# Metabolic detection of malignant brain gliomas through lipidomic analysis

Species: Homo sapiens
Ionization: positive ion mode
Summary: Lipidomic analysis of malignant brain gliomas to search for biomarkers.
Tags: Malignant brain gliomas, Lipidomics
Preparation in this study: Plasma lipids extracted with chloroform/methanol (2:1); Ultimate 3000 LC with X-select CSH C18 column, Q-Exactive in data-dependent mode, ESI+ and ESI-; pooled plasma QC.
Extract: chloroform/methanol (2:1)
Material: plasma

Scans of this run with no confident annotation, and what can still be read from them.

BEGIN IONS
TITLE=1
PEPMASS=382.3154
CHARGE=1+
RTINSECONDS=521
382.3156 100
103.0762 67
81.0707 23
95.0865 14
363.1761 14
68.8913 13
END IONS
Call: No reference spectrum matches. No confident formula. Small ions: 103.0762 C5H11O2+, 95.0865 C7H11+, 81.0707 C6H9+.

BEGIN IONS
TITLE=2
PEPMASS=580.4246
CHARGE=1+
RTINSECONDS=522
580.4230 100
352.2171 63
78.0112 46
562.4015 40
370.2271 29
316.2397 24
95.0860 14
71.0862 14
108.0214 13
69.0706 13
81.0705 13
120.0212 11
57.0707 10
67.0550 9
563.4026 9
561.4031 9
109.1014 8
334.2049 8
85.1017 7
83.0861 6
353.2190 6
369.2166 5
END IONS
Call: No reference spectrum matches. No confident formula. Small ions: 109.1014 C8H13+, 95.0860 C7H11+, 85.1017 C6H13+, 83.0861 C6H11+, 81.0705 C6H9+, 71.0862 C5H11+, 69.0706 C5H9+, 67.0550 C5H7+, 57.0707 C4H9+.

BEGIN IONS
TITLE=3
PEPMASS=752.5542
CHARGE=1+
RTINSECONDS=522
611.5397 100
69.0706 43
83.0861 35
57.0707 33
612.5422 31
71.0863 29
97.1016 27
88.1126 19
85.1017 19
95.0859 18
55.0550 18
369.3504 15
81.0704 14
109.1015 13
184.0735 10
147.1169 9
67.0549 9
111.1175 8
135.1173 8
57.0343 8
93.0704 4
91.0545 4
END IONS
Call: Best ion formula, uncertain: C43H79NO7P+. Likely class: Glycerophospholipids. (p = 0.77).
Fragment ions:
55.0550 C4H7+
57.0343 C3H5O+
57.0707 C4H9+
67.0549 C5H7+
69.0706 C5H9+
71.0863 C5H11+
81.0704 C6H9+
83.0861 C6H11+
85.1017 C6H13+
88.1126 C5H14N+
91.0545 C7H7+
93.0704 C7H9+
95.0859 C7H11+
97.1016 C7H13+
109.1015 C8H13+
111.1175 C8H15+
135.1173 C10H15+
147.1169 C11H15+
369.3504 C27H45+
611.5397 C41H71O3+
